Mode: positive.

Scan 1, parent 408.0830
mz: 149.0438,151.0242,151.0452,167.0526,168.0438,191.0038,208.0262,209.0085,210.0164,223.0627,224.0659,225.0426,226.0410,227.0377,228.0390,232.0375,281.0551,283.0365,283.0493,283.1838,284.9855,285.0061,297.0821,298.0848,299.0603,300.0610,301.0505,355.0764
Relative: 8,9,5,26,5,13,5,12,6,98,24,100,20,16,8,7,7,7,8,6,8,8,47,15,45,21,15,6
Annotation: Likely siloxane background ion. A better scan would help confirm this. RT 481 s.

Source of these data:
Source: Citrus sinensis
Mass spectrometer: maXis 4G
Extract: ethanol
Material: leaf
Strain: Valencia orange
Study: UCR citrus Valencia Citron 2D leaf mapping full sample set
